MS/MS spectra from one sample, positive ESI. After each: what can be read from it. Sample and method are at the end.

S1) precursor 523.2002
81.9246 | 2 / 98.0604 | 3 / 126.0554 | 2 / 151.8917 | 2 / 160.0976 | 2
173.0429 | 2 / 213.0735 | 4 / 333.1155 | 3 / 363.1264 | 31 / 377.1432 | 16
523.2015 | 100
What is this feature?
Best ion formula, uncertain: C20H36NaO14+. Likely class: Organooxygen compounds. Estimated probability 0.68. Eluted at 1.0 min.
Ranked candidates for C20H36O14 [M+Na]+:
  Galactoarabinan, COC1C(O)COC(OCC2OC(OC3C(O)C(C)OC(CO)C3O)C(O)C(OC)C2O)C1O, p=46%
  not listed, p=54%
Peak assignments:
  523.2015 C20H36NaO14+ precursor
  377.1432 C14H26NaO10+ loss of C6H10O4
  363.1264 C13H24NaO10+ loss of C7H12O4
  333.1155 C12H22NaO9+ loss of C8H14O5
  213.0735 C8H14NaO5+
  173.0429 C5H10NaO5+

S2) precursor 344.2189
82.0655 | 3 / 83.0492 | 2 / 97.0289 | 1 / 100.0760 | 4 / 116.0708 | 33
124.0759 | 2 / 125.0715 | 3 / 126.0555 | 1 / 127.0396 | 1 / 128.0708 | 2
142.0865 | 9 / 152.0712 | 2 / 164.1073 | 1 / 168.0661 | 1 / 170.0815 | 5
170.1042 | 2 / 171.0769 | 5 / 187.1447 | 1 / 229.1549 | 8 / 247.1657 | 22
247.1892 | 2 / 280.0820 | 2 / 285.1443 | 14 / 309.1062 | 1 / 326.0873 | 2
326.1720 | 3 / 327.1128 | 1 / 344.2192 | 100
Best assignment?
Precursor loses C3H9N to 285.1443. By mass alone: 171.0769 C7H11N2O3+, 170.1042 C6H12N5O+, 170.0815 C8H12NO3+, 152.0712 C8H10NO2+, 142.0865 C7H12NO2+, 128.0708 C6H10NO2+, 125.0715 C6H9N2O+, 124.0759 C7H10NO+, 116.0708 C5H10NO2+, 100.0760 C5H10NO+, 82.0655 C5H8N+. Formula: undetermined. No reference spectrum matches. Eluted at 1.0 min.

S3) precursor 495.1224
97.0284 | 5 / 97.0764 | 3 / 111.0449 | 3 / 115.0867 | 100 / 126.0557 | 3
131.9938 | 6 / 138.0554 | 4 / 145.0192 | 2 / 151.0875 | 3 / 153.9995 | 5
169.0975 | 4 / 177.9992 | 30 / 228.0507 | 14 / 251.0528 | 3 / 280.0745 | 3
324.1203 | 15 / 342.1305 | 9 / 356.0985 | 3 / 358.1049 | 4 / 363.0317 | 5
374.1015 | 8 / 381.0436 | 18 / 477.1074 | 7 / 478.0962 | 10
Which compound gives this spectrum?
Formula candidates: C17H27N4O9S2+ (score 0.71, explains 93%). Under C17H27N4O9S2+: peaks explained: 478.0962 C17H24N3O9S2+, 381.0436 C12H17N2O8S2+, 374.1015 C14H20N3O7S+, 363.0317 C12H15N2O7S2+, 169.0975 C8H13N2O2+, 153.9995 C3H8NO2S2+, 115.0867 C5H11N2O+, 97.0284 C5H5O2+. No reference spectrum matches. Eluted at 1.3 min.

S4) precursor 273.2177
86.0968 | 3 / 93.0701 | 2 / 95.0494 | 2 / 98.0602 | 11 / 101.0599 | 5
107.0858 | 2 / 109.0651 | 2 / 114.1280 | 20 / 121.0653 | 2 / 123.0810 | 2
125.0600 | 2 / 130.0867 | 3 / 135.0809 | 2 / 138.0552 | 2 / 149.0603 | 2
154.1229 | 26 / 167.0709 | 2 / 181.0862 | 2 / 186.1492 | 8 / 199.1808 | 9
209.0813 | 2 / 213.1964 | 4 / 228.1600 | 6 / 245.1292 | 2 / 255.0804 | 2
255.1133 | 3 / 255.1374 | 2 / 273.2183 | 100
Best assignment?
Best ion formula, uncertain: C14H29N2O3+. Estimated probability 0.53. Eluted at 3.1 min.
Peak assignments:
  273.2183 C14H29N2O3+ precursor
  228.1600 C12H22NO3+ loss of C2H7N
  213.1964 C12H25N2O+ loss of C2H4O2
  199.1808 C11H23N2O+ loss of C3H6O2
  186.1492 C10H20NO2+ loss of C4H9NO
  154.1229 C9H16NO+ loss of C5H13NO2
  149.0603 C9H9O2+ loss of C5H20N2O
  138.0552 C7H8NO2+ loss of C7H21NO
  135.0809 C9H11O+ loss of C5H18N2O2
  130.0867 C6H12NO2+ loss of C8H17NO
  125.0600 C7H9O2+ loss of C7H20N2O
  123.0810 C8H11O+ loss of C6H18N2O2
  121.0653 C8H9O+ loss of C6H20N2O2
  114.1280 C7H16N+ loss of C7H13NO3
  109.0651 C7H9O+ loss of C7H20N2O2
  107.0858 C8H11+ loss of C6H18N2O3
  101.0599 C5H9O2+ loss of C9H20N2O
  98.0602 C5H8NO+ loss of C9H21NO2
  95.0494 C6H7O+ loss of C8H22N2O2
  93.0701 C7H9+ loss of C7H20N2O3
  86.0968 C5H12N+ loss of C9H17NO3

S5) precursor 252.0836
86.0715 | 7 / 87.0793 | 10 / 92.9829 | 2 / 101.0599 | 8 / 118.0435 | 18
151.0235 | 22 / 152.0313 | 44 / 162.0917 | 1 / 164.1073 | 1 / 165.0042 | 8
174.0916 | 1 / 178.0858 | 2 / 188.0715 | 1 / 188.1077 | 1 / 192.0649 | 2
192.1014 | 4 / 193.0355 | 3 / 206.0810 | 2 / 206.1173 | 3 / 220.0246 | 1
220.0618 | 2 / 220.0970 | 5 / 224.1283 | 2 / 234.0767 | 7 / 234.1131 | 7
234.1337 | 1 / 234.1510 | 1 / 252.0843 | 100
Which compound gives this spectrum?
Formula candidates: C8H18N3O2S2+ (score 0.72, explains 61%). The first would be C8H17N3O2S2 as [M+H]+. Under C8H18N3O2S2+: peaks explained: 193.0355 C7H13O2S2+, 165.0042 C5H9O2S2+, 152.0313 C3H10N3S2+, 118.0435 C3H8N3S+, 101.0599 C5H9O2+, 92.9829 C2H5S2+, 86.0715 C3H8N3+. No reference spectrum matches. Eluted at 3.8 min.

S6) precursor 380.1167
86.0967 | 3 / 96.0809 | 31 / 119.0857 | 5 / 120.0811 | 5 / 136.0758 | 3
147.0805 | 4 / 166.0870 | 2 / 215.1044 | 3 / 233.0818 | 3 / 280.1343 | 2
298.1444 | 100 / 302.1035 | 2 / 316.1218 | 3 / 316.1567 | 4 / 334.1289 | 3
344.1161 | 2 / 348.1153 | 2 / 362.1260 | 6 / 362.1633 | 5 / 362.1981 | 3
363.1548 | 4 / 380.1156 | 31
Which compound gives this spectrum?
Formula candidates: C18H22NO6S+ (score 0.77, explains 72%). The first would be C18H21NO6S as [M+H]+. Under C18H22NO6S+: main product ions: 298.1444 C18H20NO3+, 120.0811 C8H10N+, 119.0857 C9H11+, 96.0809 C6H10N+. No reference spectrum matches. Eluted at 3.9 min.

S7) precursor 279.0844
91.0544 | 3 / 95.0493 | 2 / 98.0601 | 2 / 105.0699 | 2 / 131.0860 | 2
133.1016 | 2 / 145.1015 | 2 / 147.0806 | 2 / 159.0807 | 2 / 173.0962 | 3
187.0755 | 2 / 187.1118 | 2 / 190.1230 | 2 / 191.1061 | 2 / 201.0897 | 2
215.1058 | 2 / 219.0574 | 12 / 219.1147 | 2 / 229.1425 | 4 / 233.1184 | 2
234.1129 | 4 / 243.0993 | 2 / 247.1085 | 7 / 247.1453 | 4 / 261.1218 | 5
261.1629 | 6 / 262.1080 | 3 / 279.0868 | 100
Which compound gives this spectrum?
By mass alone: 105.0699 C8H9+, 98.0601 C5H8NO+, 95.0493 C6H7O+, 91.0544 C7H7+. Formula: undetermined. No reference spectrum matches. Eluted at 4.0 min.

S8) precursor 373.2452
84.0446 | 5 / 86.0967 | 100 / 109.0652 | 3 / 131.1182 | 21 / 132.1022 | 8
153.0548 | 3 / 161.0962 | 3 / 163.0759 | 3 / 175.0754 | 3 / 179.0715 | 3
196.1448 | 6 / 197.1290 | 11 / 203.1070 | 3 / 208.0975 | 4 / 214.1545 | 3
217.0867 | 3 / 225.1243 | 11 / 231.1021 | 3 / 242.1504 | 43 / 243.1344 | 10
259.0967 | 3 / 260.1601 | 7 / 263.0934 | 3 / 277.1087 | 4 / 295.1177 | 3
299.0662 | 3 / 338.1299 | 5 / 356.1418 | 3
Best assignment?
[M+H]+ of C17H32N4O5; a weak lead is Gln-Leu-Ile, CCC(C)C(NC(=O)C(CC(C)C)NC(=O)C(N)CCC(N)=O)C(=O)O or something close to it. Estimated probability 0.50. Eluted at 4.2 min.
Peak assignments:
  260.1601 C11H22N3O4+ loss of C6H11NO
  243.1344 C11H19N2O4+ loss of C6H14N2O
  242.1504 C11H20N3O3+ loss of C6H13NO2
  225.1243 C11H17N2O3+ loss of C6H16N2O2
  197.1290 C10H17N2O2+ loss of C7H16N2O3
  196.1448 C10H18N3O+ loss of C7H15NO4
  132.1022 C6H14NO2+
  131.1182 C6H15N2O+
  86.0967 C5H12N+
  84.0446 C4H6NO+

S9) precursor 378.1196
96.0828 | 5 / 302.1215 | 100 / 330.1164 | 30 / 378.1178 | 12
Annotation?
Precursor loses CH4S to 330.1164. Formula candidates: C13H25NNaO8S+ (score 0.16, explains 84%); C19H24NO3S2+ (score 0.15, explains 84%). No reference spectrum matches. Eluted at 4.8 min.

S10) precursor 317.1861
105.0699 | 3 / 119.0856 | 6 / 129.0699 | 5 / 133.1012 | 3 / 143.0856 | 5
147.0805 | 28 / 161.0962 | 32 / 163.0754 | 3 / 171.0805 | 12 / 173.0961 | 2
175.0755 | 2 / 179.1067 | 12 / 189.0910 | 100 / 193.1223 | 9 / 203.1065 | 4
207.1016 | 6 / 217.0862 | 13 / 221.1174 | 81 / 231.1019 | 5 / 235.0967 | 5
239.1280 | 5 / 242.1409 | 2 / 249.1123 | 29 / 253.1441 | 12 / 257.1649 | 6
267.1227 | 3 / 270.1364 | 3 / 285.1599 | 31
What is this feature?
Ion C18H25N2O3+, likely [M+H]+ of C18H24N2O3; structure open. Estimated probability 0.83. Eluted at 5.3 min.
Peak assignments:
  285.1599 C17H21N2O2+ loss of CH4O
  257.1649 C16H21N2O+ loss of C2H4O2
  231.1019 C14H15O3+ loss of C4H10N2
  221.1174 C13H17O3+ loss of C5H8N2
  217.0862 C13H13O3+ loss of C5H12N2
  207.1016 C12H15O3+ loss of C6H10N2
  203.1065 C13H15O2+ loss of C5H10N2O
  193.1223 C12H17O2+ loss of C6H8N2O
  189.0910 C12H13O2+ loss of C6H12N2O
  179.1067 C11H15O2+ loss of C7H10N2O
  171.0805 C12H11O+ loss of C6H14N2O2
  161.0962 C11H13O+ loss of C7H12N2O2
  147.0805 C10H11O+ loss of C8H14N2O2
  143.0856 C11H11+ loss of C7H14N2O3
  129.0699 C10H9+ loss of C8H16N2O3
  119.0856 C9H11+ loss of C9H14N2O3

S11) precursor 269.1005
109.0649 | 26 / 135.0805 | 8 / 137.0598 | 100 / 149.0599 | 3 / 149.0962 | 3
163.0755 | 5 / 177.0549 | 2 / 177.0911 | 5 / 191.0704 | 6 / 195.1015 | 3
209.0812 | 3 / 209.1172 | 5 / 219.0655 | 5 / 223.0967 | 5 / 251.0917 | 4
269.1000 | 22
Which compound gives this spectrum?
Best ion formula, uncertain: C11H18NaO6+. This ion alone may not settle the call. Estimated probability 0.82. Eluted at 5.4 min.
Peak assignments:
  269.1000 C11H18NaO6+ precursor
  191.0704 C11H11O3+ loss of H7NaO3
  177.0911 C11H13O2+ loss of H5NaO4
  163.0755 C10H11O2+ loss of CH7NaO4
  137.0598 C8H9O2+ loss of C3H9NaO4
  135.0805 C9H11O+ loss of C2H7NaO5
  109.0649 C7H9O+ loss of C4H9NaO5

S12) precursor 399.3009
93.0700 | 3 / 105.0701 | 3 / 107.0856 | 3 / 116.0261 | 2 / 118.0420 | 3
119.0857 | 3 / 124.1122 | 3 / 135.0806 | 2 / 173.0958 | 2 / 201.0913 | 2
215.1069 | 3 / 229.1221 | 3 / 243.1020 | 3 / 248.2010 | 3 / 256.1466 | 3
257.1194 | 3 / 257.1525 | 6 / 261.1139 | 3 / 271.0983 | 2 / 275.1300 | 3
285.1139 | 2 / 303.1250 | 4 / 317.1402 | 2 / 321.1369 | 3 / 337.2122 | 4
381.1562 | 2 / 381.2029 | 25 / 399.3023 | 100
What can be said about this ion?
By mass alone: 135.0806 C9H11O+, 124.1122 C8H14N+, 119.0857 C9H11+, 107.0856 C8H11+, 105.0701 C8H9+, 93.0700 C7H9+. Formula: undetermined. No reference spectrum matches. Eluted at 5.7 min.

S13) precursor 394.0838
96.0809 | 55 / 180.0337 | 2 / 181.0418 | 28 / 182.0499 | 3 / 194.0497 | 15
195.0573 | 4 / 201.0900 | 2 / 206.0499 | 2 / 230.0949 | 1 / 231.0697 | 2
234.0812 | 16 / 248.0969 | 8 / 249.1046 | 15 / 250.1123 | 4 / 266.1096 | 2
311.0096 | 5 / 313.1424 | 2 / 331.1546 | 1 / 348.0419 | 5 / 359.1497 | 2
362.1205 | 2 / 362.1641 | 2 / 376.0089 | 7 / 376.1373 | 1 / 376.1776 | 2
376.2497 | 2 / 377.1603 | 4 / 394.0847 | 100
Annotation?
By mass alone: 96.0809 C6H10N+. Formula: undetermined. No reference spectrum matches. Eluted at 6.1 min.

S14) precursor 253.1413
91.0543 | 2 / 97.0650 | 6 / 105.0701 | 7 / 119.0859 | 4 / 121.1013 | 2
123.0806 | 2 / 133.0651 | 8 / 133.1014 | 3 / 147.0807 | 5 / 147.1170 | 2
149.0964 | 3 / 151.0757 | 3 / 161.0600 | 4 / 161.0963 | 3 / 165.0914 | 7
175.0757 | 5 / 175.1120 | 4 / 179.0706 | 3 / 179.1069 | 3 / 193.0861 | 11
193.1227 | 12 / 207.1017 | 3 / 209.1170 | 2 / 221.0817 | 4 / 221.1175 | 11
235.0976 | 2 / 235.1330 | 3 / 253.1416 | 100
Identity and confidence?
Best ion formula, uncertain: C12H22NaO4+. Estimated probability 0.53. Eluted at 6.2 min.
Ranked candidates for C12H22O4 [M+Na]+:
  Diethyl suberate, CCOC(=O)CCCCCCC(=O)OCC, p=38%
  not listed, p=62%
Peak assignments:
  253.1416 C12H22NaO4+ precursor
  193.1227 C12H17O2+ loss of H5NaO2
  179.1069 C11H15O2+ loss of CH7NaO2
  175.1120 C12H15O+ loss of H7NaO3
  165.0914 C10H13O2+ loss of C2H9NaO2
  161.0963 C11H13O+ loss of CH9NaO3
  151.0757 C9H11O2+ loss of C3H11NaO2
  149.0964 C10H13O+ loss of C2H9NaO3
  147.1170 C11H15+ loss of CH7NaO4
  147.0807 C10H11O+ loss of C2H11NaO3
  133.1014 C10H13+ loss of C2H9NaO4
  133.0651 C9H9O+ loss of C3H13NaO3
  123.0806 C8H11O+ loss of C4H11NaO3
  121.1013 C9H13+ loss of C3H9NaO4
  119.0859 C9H11+ loss of C3H11NaO4
  105.0701 C8H9+ loss of C4H13NaO4
  97.0650 C6H9O+ loss of C6H13NaO3
  91.0543 C7H7+ loss of C5H15NaO4

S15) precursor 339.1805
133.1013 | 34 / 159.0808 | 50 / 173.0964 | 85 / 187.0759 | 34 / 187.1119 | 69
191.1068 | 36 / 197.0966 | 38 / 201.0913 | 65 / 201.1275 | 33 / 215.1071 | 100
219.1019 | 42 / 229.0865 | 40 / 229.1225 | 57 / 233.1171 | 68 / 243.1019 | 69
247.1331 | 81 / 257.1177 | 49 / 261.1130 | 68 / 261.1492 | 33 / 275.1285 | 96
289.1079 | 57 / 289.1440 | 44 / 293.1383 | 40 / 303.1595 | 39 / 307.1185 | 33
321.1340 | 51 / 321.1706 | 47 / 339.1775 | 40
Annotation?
Ion C18H27O6+, likely [M+H]+ of C18H26O6; structure open. Estimated probability 0.83. Eluted at 6.4 min.
Peak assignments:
  339.1775 C18H27O6+ precursor
  321.1706 C18H25O5+ loss of H2O
  303.1595 C18H23O4+ loss of 2 H2O
  293.1383 C16H21O5+ loss of C2H6O
  289.1440 C17H21O4+ loss of CH6O2
  275.1285 C16H19O4+ loss of C2H8O2
  261.1492 C16H21O3+ loss of C2H6O3
  261.1130 C15H17O4+ loss of C3H10O2
  257.1177 C16H17O3+ loss of C2H10O3
  247.1331 C15H19O3+ loss of C3H8O3
  243.1019 C15H15O3+ loss of C3H12O3
  233.1171 C14H17O3+ loss of C4H10O3
  229.1225 C15H17O2+ loss of C3H10O4
  219.1019 C13H15O3+ loss of C5H12O3
  201.1275 C14H17O+ loss of C4H10O5
  191.1068 C12H15O2+ loss of C6H12O4
  187.1119 C13H15O+ loss of C5H12O5
  173.0964 C12H13O+ loss of C6H14O5
  159.0808 C11H11O+ loss of C7H16O5
  133.1013 C10H13+

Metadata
Source given for the study: environmental samples
Acquired on: Q Exactive
Study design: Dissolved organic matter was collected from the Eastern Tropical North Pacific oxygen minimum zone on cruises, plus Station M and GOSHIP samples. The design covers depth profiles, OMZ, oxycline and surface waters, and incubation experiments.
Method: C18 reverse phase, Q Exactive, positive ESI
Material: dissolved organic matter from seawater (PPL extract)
Extract: solid phase extraction (PPL), methanol
Study: Lab ETNP 2017 and 2018
